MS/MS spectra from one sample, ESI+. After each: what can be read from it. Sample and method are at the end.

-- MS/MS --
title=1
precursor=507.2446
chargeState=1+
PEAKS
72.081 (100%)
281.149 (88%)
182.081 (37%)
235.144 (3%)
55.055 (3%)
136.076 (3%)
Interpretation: Ion formula probably C24H35N4O8+. (p = 0.64). Observed at 7.5 min.
Peaks:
281.149: C14H21N2O4+
182.081: C9H12NO3+
72.081: C4H10N+

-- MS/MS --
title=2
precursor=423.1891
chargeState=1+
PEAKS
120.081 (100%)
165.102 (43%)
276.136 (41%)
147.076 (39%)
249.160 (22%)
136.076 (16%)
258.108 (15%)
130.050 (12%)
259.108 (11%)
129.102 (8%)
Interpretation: [M+H]+ of C19H26N4O7; a weak lead is Phe-Gln-Glu, NC(=O)CCC(NC(=O)C(N)Cc1ccccc1)C(=O)NC(CCC(=O)O)C(=O)O or something close to it. (p = 0.66). Observed at 7.6 min.
Possible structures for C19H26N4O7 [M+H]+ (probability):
Phe-Gln-Glu, NC(=O)CCC(NC(=O)C(N)Cc1ccccc1)C(=O)NC(CCC(=O)O)C(=O)O, p=66%
none of these, p=34%
Peaks:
259.108: C14H15N2O3+
258.108: C10H16N3O5+
249.160: C14H21N2O2+
165.102: C9H13N2O+
147.076: C5H11N2O3+
136.076: C8H10NO+
130.050: C5H8NO3+
129.102: C6H13N2O+
120.081: C8H10N+

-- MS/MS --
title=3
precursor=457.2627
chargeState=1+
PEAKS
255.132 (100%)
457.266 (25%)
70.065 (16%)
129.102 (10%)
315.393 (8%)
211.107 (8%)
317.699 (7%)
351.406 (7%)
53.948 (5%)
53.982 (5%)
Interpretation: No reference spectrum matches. No formula scored well. Small ions: 129.102 C6H13N2O+, 70.065 C4H8N+. Often a marker: 70.065 (proline immonium); isomers are possible. Observed at 7.6 min.

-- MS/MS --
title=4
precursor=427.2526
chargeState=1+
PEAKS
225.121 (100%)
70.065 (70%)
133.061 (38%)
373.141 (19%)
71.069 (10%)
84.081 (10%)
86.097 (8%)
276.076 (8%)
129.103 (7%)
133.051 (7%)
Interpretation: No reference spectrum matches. No formula scored well. Small ions: 129.103 C6H13N2O+, 86.097 C5H12N+, 84.081 C5H10N+, 70.065 C4H8N+. Often a marker: 70.065 (proline immonium); isomers are possible. Observed at 7.6 min.

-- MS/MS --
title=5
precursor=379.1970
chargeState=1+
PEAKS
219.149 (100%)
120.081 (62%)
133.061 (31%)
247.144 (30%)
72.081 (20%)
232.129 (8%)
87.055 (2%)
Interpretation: [M+H]+ of C18H26N4O5; a weak lead is Val-Phe-Asn, CC(C)C(N)C(=O)NC(Cc1ccccc1)C(=O)NC(CC(N)=O)C(=O)O or something close to it. (p = 0.63). Observed at 7.7 min.
Possible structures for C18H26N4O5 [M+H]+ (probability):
Val-Phe-Asn, CC(C)C(N)C(=O)NC(Cc1ccccc1)C(=O)NC(CC(N)=O)C(=O)O, p=63%
none of these, p=37%
Peaks:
247.144: C14H19N2O2+
232.129: C9H18N3O4+
219.149: C13H19N2O+
133.061: C4H9N2O3+
120.081: C8H10N+
72.081: C4H10N+

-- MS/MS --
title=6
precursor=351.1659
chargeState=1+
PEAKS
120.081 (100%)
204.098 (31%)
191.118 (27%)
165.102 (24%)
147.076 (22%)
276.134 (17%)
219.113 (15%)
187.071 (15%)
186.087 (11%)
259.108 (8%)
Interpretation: Likely Phe-Gln-Gly, NC(=O)CCC(NC(=O)C(N)Cc1ccccc1)C(=O)NCC(=O)O or a close isomer (C16H22N4O5, [M+H]+). (p = 0.81). Observed at 7.3 min.
Possible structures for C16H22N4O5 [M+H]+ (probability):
Phe-Gln-Gly, NC(=O)CCC(NC(=O)C(N)Cc1ccccc1)C(=O)NCC(=O)O, p=81%
none of these, p=19%
Peaks:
276.134: C14H18N3O3+ (C2H5NO2 lost)
259.108: C14H15N2O3+ (C2H8N2O2 lost)
219.113: C12H15N2O2+
204.098: C7H14N3O4+
191.118: C11H15N2O+
187.071: C7H11N2O4+
186.087: C7H12N3O3+
165.102: C9H13N2O+
147.076: C5H11N2O3+
120.081: C8H10N+

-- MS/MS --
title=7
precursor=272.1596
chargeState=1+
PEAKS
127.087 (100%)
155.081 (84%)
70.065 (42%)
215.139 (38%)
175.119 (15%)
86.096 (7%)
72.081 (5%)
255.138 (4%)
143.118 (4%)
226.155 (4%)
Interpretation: [M+H]+ of C12H21N3O4; a weak lead is Gly-Pro-Val, CC(C)C(NC(=O)C1CCCN1C(=O)CN)C(=O)O or something close to it. (p = 0.67). Observed at 7.3 min.
Possible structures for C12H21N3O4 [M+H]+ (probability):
Gly-Pro-Val, CC(C)C(NC(=O)C1CCCN1C(=O)CN)C(=O)O, p=67%
none of these, p=33%
Peaks:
215.139: C10H19N2O3+ (C2H3NO lost)
155.081: C7H11N2O2+
143.118: C7H15N2O+
127.087: C6H11N2O+
86.096: C5H12N+
72.081: C4H10N+
70.065: C4H8N+

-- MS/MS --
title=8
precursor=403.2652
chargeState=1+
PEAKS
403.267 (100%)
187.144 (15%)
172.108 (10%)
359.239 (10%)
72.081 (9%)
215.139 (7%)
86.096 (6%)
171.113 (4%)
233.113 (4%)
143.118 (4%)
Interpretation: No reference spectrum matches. Candidate ion formulas, none certain: C17H35N6O5+ (score 0.29, explains 92%). Small ions: 172.108 C7H14N3O2+, 171.113 C8H15N2O2+, 143.118 C7H15N2O+, 86.096 C5H12N+, 72.081 C4H10N+. Often a marker: 86.096 (leucine or isoleucine immonium); isomers are possible. Observed at 7.5 min.

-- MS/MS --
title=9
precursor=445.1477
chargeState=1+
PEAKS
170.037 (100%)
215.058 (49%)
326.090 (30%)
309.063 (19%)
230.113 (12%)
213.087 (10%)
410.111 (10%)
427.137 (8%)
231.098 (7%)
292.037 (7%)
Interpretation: Likely formula C18H25ClN4O7 ([M+H]+, ion C18H26ClN4O7+). (p = 0.80). Observed at 7.7 min.
Possible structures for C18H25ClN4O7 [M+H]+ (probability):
CC(O)C(NC(=O)C(CCC(N)=O)NC(=O)C(N)Cc1ccc(O)c(Cl)c1)C(=O)O (in silico), p=11%
none of these, p=89%
Peaks:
427.137: C18H24ClN4O6+ (H2O lost)
410.111: C18H21ClN3O6+ (H2O + NH3 lost)
326.090: C14H17ClN3O4+
309.063: C14H14ClN2O4+
231.098: C9H15N2O5+
230.113: C9H16N3O4+
215.058: C9H12ClN2O2+
213.087: C9H13N2O4+
170.037: C8H9ClNO+

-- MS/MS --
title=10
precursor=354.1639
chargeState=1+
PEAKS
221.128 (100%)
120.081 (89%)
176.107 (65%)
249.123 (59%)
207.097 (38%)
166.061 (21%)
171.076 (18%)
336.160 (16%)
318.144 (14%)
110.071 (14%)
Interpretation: Likely Phe-Thr-Ser, CC(O)C(NC(=O)C(N)Cc1ccccc1)C(=O)NC(CO)C(=O)O or a close isomer (C16H23N3O6, [M+H]+). Likely class: Polypeptides. (p = 0.72). Observed at 7.3 min.
Possible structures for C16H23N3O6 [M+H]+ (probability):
Phe-Thr-Ser, CC(O)C(NC(=O)C(N)Cc1ccccc1)C(=O)NC(CO)C(=O)O, p=72%
none of these, p=28%
Peaks:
318.144: C16H20N3O4+ (2 H2O lost)
249.123: C13H17N2O3+
221.128: C12H17N2O2+
207.097: C7H15N2O5+
176.107: C11H14NO+
171.076: C7H11N2O3+
166.061: C7H8N3O2+
120.081: C8H10N+
110.071: C5H8N3+

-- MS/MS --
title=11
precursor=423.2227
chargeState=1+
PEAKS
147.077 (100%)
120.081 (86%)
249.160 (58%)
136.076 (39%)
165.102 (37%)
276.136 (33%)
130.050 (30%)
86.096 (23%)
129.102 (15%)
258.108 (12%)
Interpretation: [M+H]+ of C20H30N4O6; a weak lead is Tyr-Leu-Gln, CC(C)CC(NC(=O)C(N)Cc1ccc(O)cc1)C(=O)NC(CCC(N)=O)C(=O)O or something close to it. (p = 0.52). Observed at 7.6 min.
Possible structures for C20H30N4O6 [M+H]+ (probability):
Tyr-Leu-Gln, CC(C)CC(NC(=O)C(N)Cc1ccc(O)cc1)C(=O)NC(CCC(N)=O)C(=O)O, p=17%
none of these, p=83%
Peaks:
276.136: C16H20O4+•
258.108: C10H16N3O5+
249.160: C14H21N2O2+
165.102: C9H13N2O+
147.077: C5H11N2O3+
136.076: C8H10NO+
130.050: C5H8NO3+
129.102: C6H13N2O+
120.081: C8H10N+
86.096: C5H12N+

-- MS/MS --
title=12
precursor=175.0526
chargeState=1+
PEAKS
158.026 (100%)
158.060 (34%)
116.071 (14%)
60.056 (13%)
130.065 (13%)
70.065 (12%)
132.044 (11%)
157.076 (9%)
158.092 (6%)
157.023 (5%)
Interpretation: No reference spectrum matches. No formula scored well. Precursor loses NH3 to 158.026. Small ions: 116.071 C5H10NO2+, 70.065 C4H8N+. Observed at 7.5 min.

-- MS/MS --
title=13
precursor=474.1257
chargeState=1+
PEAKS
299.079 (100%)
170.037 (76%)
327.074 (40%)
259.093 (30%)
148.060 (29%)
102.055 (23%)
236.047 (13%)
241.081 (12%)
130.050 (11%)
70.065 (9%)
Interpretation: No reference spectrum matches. No formula scored well. Small ions: 148.060 C5H10NO4+, 130.050 C5H8NO3+, 102.055 C4H8NO2+, 70.065 C4H8N+. Observed at 7.7 min.

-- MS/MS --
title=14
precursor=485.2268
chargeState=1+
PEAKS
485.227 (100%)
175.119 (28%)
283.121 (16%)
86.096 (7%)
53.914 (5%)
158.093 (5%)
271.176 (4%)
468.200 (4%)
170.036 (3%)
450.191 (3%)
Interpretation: Ion formula probably C21H34ClN6O5+. (p = 0.75). Observed at 7.5 min.
Peaks:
485.227: C21H34ClN6O5+ precursor
468.200: C21H31ClN5O5+ (NH3 lost)
450.191: C21H29ClN5O4+ (H2O + NH3 lost)
283.121: C14H20ClN2O2+
271.176: C12H23N4O3+
175.119: C6H15N4O2+
170.036: C8H9ClNO+
158.093: C6H12N3O2+
86.096: C5H12N+

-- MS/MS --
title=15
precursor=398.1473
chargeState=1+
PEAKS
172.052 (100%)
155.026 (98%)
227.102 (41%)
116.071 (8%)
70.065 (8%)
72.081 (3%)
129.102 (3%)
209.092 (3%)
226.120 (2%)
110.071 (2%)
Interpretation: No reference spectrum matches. Candidate ion formulas, none certain: C18H25ClN3O5+ (score 0.29, explains 88%). Small ions: 116.071 C5H10NO2+, 70.065 C4H8N+. Observed at 7.5 min.

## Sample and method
Source: Homo sapiens
Method: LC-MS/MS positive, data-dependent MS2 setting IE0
Material: vaginal fluid
Data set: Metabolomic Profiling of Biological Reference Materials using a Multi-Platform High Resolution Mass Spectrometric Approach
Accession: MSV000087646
